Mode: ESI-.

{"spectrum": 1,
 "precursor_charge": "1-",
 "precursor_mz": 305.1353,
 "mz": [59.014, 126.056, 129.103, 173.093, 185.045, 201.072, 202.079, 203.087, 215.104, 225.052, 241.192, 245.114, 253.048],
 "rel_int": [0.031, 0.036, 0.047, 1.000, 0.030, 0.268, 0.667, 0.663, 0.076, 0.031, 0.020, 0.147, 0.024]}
Precursor loses C2H4O2 to 245.114, C5H8O4 to 173.093. Fragments with one fitting formula: 173.093 C7H13N2O3-. It comes off at 265 s. Energy setting: 40.

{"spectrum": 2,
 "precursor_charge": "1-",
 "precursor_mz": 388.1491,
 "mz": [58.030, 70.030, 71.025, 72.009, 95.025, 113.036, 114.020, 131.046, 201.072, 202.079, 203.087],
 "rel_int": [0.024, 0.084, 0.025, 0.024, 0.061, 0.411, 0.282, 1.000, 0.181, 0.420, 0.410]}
Fragments with one fitting formula: 114.020 C4H4NO3-, 113.036 C4H5N2O2-, 95.025 C4H3N2O-, 70.030 C3H4NO-. It comes off at 265 s. Energy setting: 40.

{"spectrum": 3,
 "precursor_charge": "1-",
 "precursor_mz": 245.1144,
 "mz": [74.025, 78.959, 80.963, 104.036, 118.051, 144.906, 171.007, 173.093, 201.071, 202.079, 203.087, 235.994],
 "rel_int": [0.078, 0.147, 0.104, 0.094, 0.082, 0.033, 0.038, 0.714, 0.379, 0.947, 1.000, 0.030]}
Fragments with one fitting formula: 173.093 C7H13N2O3-, 118.051 C4H8NO3-, 104.036 C3H6NO3-, 74.025 C2H4NO2-. It comes off at 266 s. Energy setting: 40.

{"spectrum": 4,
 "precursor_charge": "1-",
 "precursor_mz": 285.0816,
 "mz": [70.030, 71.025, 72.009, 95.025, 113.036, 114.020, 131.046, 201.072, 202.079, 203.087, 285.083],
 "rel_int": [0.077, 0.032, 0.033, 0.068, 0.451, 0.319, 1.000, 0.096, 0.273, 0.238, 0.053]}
C10H13N4O6-; most likely C10H14N4O6 as [M-H]-. No structure assigned. It comes off at 266 s. Energy setting: 40.
Annotated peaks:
285.083 = C10H13N4O6- precursor
131.046 = C4H7N2O3-
114.020 = C4H4NO3-
113.036 = C4H5N2O2-
95.025 = C4H3N2O-
70.030 = C3H4NO-

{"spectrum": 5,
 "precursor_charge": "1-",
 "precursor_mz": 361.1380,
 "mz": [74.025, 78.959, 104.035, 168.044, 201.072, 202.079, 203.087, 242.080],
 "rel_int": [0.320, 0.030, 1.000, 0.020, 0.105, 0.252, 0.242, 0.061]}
Fragments with one fitting formula: 104.035 C3H6NO3-, 74.025 C2H4NO2-. It comes off at 266 s. Energy setting: 40.

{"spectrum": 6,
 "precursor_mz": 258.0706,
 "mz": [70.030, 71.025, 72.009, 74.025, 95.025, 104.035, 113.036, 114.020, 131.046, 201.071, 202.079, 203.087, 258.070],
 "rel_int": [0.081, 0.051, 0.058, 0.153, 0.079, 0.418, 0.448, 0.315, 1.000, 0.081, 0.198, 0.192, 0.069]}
Fragments with one fitting formula: 114.020 C4H4NO3-, 113.036 C4H5N2O2-, 104.035 C3H6NO3-, 95.025 C4H3N2O-, 74.025 C2H4NO2-, 72.009 C2H2NO2-, 71.025 C2H3N2O-, 70.030 C3H4NO-. It comes off at 266 s. Energy setting: 40.

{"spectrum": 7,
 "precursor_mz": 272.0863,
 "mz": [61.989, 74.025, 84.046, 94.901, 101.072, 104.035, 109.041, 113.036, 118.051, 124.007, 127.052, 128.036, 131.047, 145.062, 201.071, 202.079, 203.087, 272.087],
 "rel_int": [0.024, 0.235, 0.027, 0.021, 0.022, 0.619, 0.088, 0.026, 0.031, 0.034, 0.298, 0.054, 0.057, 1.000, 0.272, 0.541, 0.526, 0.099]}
Fragments with one fitting formula: 145.062 C5H9N2O3-, 128.036 C5H6NO3-, 127.052 C5H7N2O2-, 109.041 C5H5N2O-, 104.035 C3H6NO3-, 74.025 C2H4NO2-. It comes off at 267 s. Energy setting: 40.

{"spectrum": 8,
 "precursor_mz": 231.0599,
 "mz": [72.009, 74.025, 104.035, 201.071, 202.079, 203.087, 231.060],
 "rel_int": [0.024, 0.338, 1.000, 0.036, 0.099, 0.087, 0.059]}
Fragments with one fitting formula: 104.035 C3H6NO3-, 74.025 C2H4NO2-. It comes off at 267 s. Energy setting: 40.

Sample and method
MS platform: Thermo Orbitrap Exploris 120
This injection: run type: pooled QC; material: Colon; chromatography: HILIC; Premier ZHILIC column (2.1 × 100 mm, 1.7 μm)
Project: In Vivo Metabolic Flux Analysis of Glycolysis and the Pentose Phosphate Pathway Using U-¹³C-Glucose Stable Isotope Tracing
